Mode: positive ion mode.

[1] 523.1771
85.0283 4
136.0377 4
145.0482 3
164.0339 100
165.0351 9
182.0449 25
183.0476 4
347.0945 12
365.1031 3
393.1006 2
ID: Likely DIBOA + O-Hex-Hex, O=C1C(OC2OC(CO)C(OC3OC(CO)C(O)C(O)C3O)C(O)C2O)Oc2ccccc2N1O or a close isomer (C20H27NO14, [M+NH4]+). Estimated probability 0.89. Elutes at 104 s.
Structure candidates for C20H27NO14 [M+NH4]+, most likely first: DIBOA + O-Hex-Hex, O=C1C(OC2OC(CO)C(OC3OC(CO)C(O)C(O)C3O)C(O)C2O)Oc2ccccc2N1O 36% | O=C1C(OC2OC(COC3OC(CO)C(O)C(O)C3O)C(O)C(O)C2O)Oc2ccccc2N1O (in silico) 3% | not listed 61%
Fragment ions: 164.0339: C8H6NO3+ | 182.0449: C8H8NO4+ | 347.0945: C9H19N2O12+

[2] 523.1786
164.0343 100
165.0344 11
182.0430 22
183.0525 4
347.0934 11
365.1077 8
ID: Likely DIBOA + O-Hex-Hex, O=C1C(OC2OC(CO)C(OC3OC(CO)C(O)C(O)C3O)C(O)C2O)Oc2ccccc2N1O or a close isomer (C20H27NO14, [M+NH4]+). Likely class: Benzoxazines. Estimated probability 0.74. Elutes at 106 s.
Structure candidates for C20H27NO14 [M+NH4]+, most likely first: DIBOA + O-Hex-Hex, O=C1C(OC2OC(CO)C(OC3OC(CO)C(O)C(O)C3O)C(O)C2O)Oc2ccccc2N1O 22% | O=C1C(OC2OC(CO)C(O)C(OC3OC(CO)C(O)C(O)C3O)C2O)Oc2ccccc2N1O (in silico) 4% | not listed 74%
Fragment ions: 164.0343: C8H6NO3+ | 347.0934: C9H19N2O12+ | 365.1077: C14H21O11+

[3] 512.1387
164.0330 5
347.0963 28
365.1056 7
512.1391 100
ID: Tentative composition C20H27NNaO13+. Estimated probability 0.64. Elutes at 104 s.
Fragment ions: 365.1056: C12H22NaO11+ | 512.1391: C20H27NNaO13+ (precursor)

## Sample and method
Source given for the study: food metagenome
Mass spectrometer: maXis
Extract: ethanol-water (19:1)
Material: Mixed_seeds
Food category: food_source_plant
Setting: solid material, frozen
Method: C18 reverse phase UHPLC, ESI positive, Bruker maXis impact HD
Data set: GFOP - Food - Beverage - Data set 1
Keywords: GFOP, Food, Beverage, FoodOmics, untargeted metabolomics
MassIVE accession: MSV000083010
